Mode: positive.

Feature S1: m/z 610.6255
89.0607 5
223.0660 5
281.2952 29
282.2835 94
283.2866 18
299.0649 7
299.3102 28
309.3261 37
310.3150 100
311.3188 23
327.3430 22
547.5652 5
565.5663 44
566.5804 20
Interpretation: Ion formula probably C38H80N3O2+. This ion alone may not settle the call. Some main peaks are unassigned, so the spectrum may be mixed. RT 374 s.

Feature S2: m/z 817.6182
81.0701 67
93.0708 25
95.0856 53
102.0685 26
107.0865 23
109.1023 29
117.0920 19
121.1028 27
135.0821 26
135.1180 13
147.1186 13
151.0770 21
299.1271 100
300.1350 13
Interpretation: Low-mass fragments fit 117.0920 C6H13O2+, 107.0865 C8H11+, 95.0856 C7H11+, 93.0708 C7H9+, 81.0701 C6H9+. RT 375 s.

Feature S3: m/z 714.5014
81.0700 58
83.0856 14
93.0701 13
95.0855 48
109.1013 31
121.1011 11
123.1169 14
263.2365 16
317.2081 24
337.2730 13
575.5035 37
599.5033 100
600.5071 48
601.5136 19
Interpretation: Low-mass fragments fit 123.1169 C9H15+, 121.1011 C9H13+, 109.1013 C8H13+, 95.0855 C7H11+, 93.0701 C7H9+, 83.0856 C6H11+, 81.0700 C6H9+. RT 375 s.

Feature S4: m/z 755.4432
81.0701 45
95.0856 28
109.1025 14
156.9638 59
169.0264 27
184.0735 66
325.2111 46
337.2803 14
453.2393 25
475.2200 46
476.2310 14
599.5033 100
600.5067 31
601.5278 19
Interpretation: Low-mass fragments fit 95.0856 C7H11+, 81.0701 C6H9+. RT 376 s.

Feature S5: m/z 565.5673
281.2949 34 C18H37N2+
282.2494 5
282.2779 100 C18H36NO+
283.2825 24
299.3050 23 C18H39N2O+
300.3126 3
309.3257 38 C20H41N2+
310.2767 4
310.3090 93 C20H40NO+
311.3131 26
327.3369 24 C20H43N2O+
328.3467 6
565.5665 13 precursor
Interpretation: Likely N-[2-(hexadecanoylamino)ethyl]octadecanamide, CCCCCCCCCCCCCCCCCC(=O)NCCNC(=O)CCCCCCCCCCCCCCC or a close isomer (C36H72N2O2, [M+H]+). Estimated probability 0.73. RT 378 s.
Possible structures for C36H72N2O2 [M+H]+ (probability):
- N-[2-(hexadecanoylamino)ethyl]octadecanamide, CCCCCCCCCCCCCCCCCC(=O)NCCNC(=O)CCCCCCCCCCCCCCC: 0.73
- not listed: 0.27

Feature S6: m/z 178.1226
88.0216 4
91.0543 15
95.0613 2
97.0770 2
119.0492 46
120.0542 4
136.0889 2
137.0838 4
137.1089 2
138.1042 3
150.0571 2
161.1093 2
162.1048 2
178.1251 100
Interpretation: Candidate ion formulas, none certain: C11H16NO+ (score 0.64, explains 55%). The first would be C11H15NO as [M+H]+. If C11H16NO+: fragments: 119.0492 C8H7O+, 91.0543 C7H7+. Mass differences fit C3H9N to 119.0492. RT 384 s.

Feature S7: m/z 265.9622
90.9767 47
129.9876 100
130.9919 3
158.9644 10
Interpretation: Reads as inorganic or metal-containing ion. Estimated probability 0.80. RT 384 s.

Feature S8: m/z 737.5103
81.0709 17 C6H9+
95.0866 14 C7H11+
120.9676 13 C2H2O4P+
124.0819 13
134.9819 100 CH5NaO4P+
146.0959 15
164.0105 14
168.1093 17
397.3902 18
437.3504 15
624.5023 23
625.5141 56
626.5176 35
737.5084 32 precursor
Interpretation: Ion formula probably C40H75NaO8P+. This ion alone may not settle the call. Estimated probability 0.69. RT 384 s.

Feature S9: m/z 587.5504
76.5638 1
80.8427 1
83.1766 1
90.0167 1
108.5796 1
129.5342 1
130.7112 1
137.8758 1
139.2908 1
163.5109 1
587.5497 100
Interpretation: Ion formula C36H72N2NaO2+; adduct and structure open. This ion alone may not settle the call. RT 385 s.

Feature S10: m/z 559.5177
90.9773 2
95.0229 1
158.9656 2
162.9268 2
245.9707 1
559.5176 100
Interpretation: Ion formula C34H68N2NaO2+; adduct and structure open. This ion alone may not settle the call. RT 385 s.

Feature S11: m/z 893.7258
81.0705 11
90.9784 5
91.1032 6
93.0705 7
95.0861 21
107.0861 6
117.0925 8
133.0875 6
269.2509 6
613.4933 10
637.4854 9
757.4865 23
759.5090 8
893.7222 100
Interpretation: Ion formula probably C57H97O7+. This ion alone may not settle the call. RT 386 s.

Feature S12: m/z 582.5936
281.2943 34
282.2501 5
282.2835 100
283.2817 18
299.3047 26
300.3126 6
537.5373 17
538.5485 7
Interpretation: Ion formula probably C36H76N3O2+. Some main peaks are unassigned, so the spectrum may be mixed. RT 387 s.

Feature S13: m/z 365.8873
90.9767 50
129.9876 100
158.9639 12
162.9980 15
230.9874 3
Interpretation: Reads as inorganic or metal-containing ion. Estimated probability 0.80. RT 387 s.

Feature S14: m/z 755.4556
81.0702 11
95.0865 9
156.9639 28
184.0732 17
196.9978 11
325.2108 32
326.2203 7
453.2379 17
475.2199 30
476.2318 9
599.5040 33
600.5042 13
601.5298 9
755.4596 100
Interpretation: Low-mass fragments fit 95.0865 C7H11+, 81.0702 C6H9+. RT 388 s.

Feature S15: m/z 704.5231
81.0701 32 C6H9+
83.0857 12 C6H11+
85.1013 9 C6H13+
93.0699 7 C7H9+
95.0856 36 C7H11+
97.1013 8 C7H13+
107.0855 6 C8H11+
109.1012 20 C8H13+
121.1027 6
123.1169 10 C9H15+
169.0261 12 C4H10O5P+
575.5036 100 C37H67O4+ (CH8NO4P lost)
576.5074 50
577.5144 17
Interpretation: C38H75NO8P+; most likely C38H71O8P as [M+NH4]+. No structure assigned. Likely class: Glycerophospholipids. Estimated probability 0.97. RT 390 s.
Possible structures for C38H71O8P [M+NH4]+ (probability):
- CCCCCC=CCC=CCCCCCCCC(=O)OC(COC(=O)CCCCCCCCCCCCCCC)COP(=O)(O)OC: 0.30
- CCCCCC=CCC=CCCCCCCCC(=O)OCC(COP(=O)(O)OC)OC(=O)CCCCCCCCCCCCCCC (in silico): 0.04
- not listed: 0.66

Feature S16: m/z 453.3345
89.0602 5
90.9773 4
133.0868 4
187.0367 100 C9H8NaO3+
188.0426 12
304.8289 4
453.3354 37 precursor
Interpretation: Ion formula probably C28H46NaO3+. This ion alone may not settle the call. Estimated probability 0.74. RT 391 s.

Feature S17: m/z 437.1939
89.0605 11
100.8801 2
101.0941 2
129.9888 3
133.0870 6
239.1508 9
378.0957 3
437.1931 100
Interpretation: Low-mass fragments fit 133.0870 C6H13O3+, 89.0605 C4H9O2+. RT 392 s.

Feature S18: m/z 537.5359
129.9876 6
281.2950 28 C18H37N2+
282.2494 5
282.2783 100 C18H36NO+
283.2825 21
299.3049 23 C18H39N2O+
300.3136 4
537.5340 6 precursor
Interpretation: [M+H]+ of C34H68N2O2; a weak lead is N-[2-(hexadecanoylamino)ethyl]hexadecanamide, CCCCCCCCCCCCCCCC(=O)NCCNC(=O)CCCCCCCCCCCCCCC or something close to it. Estimated probability 0.68. RT 394 s.
Possible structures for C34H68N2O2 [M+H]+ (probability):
- N-[2-(hexadecanoylamino)ethyl]hexadecanamide, CCCCCCCCCCCCCCCC(=O)NCCNC(=O)CCCCCCCCCCCCCCC: 0.68
- not listed: 0.32

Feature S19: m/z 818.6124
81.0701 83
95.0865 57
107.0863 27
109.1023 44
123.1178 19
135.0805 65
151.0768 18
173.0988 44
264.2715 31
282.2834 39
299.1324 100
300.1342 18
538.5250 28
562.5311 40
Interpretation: Low-mass fragments fit 123.1178 C9H15+, 107.0863 C8H11+, 95.0865 C7H11+, 81.0701 C6H9+. RT 395 s.

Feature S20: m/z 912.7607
79.0545 31 C6H7+
81.0701 95 C6H9+
83.0864 25 C6H11+
93.0700 48 C7H9+
95.0855 100 C7H11+
107.0856 29 C8H11+
109.1013 48 C8H13+
121.1013 41 C9H13+
133.1028 29
135.1184 28
599.5033 65 C39H67O4+
600.5067 29
615.4984 70 C39H67O5+
616.5031 40 C39H68O5+•
Interpretation: Ion formula probably C57H102NO7+. RT 396 s.

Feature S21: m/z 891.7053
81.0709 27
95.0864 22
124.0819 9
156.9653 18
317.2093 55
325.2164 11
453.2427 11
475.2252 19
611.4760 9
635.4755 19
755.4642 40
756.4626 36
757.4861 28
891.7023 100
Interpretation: Low-mass fragments fit 95.0864 C7H11+, 81.0709 C6H9+. RT 398 s.

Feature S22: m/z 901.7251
81.0701 52 C6H9+
83.0864 20 C6H11+
93.0708 22 C7H9+
95.0855 38 C7H11+
97.1021 20 C7H13+
109.1024 25
121.1024 19
134.9832 19
599.5167 21
603.5350 100
604.5389 36
621.4885 34
733.4857 22
901.7259 79 precursor
Interpretation: Ion formula probably C57H98NaO6+. RT 400 s.

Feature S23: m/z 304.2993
91.0543 42 C7H7+
92.0581 2
113.0609 1
129.9876 42
151.9710 2
169.9821 1
212.2374 22 C14H30N+ (C7H8 lost)
213.2430 2
236.9897 2
304.2990 100 precursor
Interpretation: Ion formula C21H38N+; adduct and structure open. This scan alone may not settle the call. Estimated probability 0.97. RT 402 s.

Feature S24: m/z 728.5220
79.0545 8 C6H7+
81.0701 40 C6H9+
83.0857 9 C6H11+
93.0699 13 C7H9+
95.0856 34 C7H11+
107.0856 9 C8H11+
109.1012 15 C8H13+
121.1012 9 C9H13+
123.1168 8 C9H15+
169.0262 12 C4H10O5P+
263.2364 8 C18H31O+
599.5038 100 C39H67O4+ (CH8NO4P lost)
600.5068 54
601.5176 38 C39H69O4+ (CH6NO4P lost)
Interpretation: Likely CCCCCC=CCC=CCCCCCCCC(=O)OCC(COP(=O)(O)OC)OC(=O)CCCCCCCC=CCC=CCCCCC or a close isomer (C40H71O8P, [M+NH4]+). Estimated probability 0.71. RT 403 s.
Possible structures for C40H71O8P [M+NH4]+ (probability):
- CCCCCC=CCC=CCCCCCCCC(=O)OCC(COP(=O)(O)OC)OC(=O)CCCCCCCC=CCC=CCCCCC: 0.71
- CCC=CCC=CCC=CCCCCCCCCCC(=O)OC(COC(=O)CCCCCCCC=CCCCCCC)COP(=O)(O)OC: 0.03
- not listed: 0.26

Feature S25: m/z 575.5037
79.0552 19 C6H7+
81.0701 100 C6H9+
83.0858 32 C6H11+
85.1022 27 C6H13+
93.0709 24 C7H9+
95.0857 98 C7H11+
97.1023 18
107.0868 17
109.1013 47 C8H13+
119.0869 24
123.1182 23
129.9894 19
447.3535 20
575.5039 94 precursor
Interpretation: Ion formula probably C37H67O4+. This spectrum alone may not be enough to confirm it. Estimated probability 0.71. RT 405 s.

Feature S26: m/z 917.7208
79.0550 6 C6H7+
81.0700 19 C6H9+
93.0699 10 C7H9+
95.0857 18 C7H11+
107.0866 5 C8H11+
109.1014 10 C8H13+
121.1026 4
123.1180 4
135.1174 3 C10H15+
317.2087 9 C18H30NaO3+
319.2244 20 C18H32NaO3+
637.4799 25
638.4819 12
917.7206 100 precursor
Interpretation: Ion formula probably C57H98NaO7+. RT 405 s.

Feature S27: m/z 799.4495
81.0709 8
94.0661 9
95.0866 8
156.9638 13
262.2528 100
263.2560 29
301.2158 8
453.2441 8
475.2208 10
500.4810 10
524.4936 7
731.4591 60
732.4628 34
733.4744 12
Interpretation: Low-mass fragments fit 95.0866 C7H11+, 94.0661 C6H8N+, 81.0709 C6H9+. RT 409 s.

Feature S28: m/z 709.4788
81.0701 14 C6H9+
83.0858 5 C6H11+
85.1014 4
95.0856 13 C7H11+
102.0676 4
109.1012 8 C8H13+
134.9818 100 CH5NaO4P+
453.2360 4
575.5030 16
576.5078 7
597.4855 60
598.4890 28
599.4984 13 C37H68NaO4+ (CH3O4P lost)
709.4786 19 precursor
Interpretation: [M+Na]+ of C38H71O8P; a weak lead is CCCCCC=CCC=CCCCCCCCCCC(=O)OC(COC(=O)CCCCCCCCCCCCC)COP(=O)(O)OC or something close to it. Likely class: Glycerophospholipids. Estimated probability 0.52. RT 409 s.
Possible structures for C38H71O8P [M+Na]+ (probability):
- CCCCCC=CCC=CCCCCCCCC(=O)OC(COC(=O)CCCCCCCCCCCCCCC)COP(=O)(O)OC: 0.21
- CCCC=CCC=CCCCCCCCC(=O)OC(COC(=O)CCCCCCCCCCCCCCCCC)COP(=O)(O)OC: 0.04
- CCCCCC=CCC=CCCCCCCCCCC(=O)OC(COC(=O)CCCCCCCCCCCCC)COP(=O)(O)OC: 0.03
- CCCCCCC=CCC=CCCCCCCCC(=O)OC(COC(=O)CCCCCCCCCCCCCC)COP(=O)(O)OC: 0.03
- not listed: 0.69

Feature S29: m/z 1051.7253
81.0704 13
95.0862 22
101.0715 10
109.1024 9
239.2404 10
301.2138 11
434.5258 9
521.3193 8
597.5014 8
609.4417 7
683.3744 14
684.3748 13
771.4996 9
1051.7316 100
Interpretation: Low-mass fragments fit 101.0715 C4H9N2O+, 95.0862 C7H11+, 81.0704 C6H9+. RT 409 s.

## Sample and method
Organism: Zea mays with Bacillus subtilis
Acquired on: Q-Exactive
Preparation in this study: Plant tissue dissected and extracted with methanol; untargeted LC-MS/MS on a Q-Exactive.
Material: corn plant tissue
Treatment: Bacillus subtilis inoculation
Extract: methanol
Data set: Corn-Bacillus Interaction V
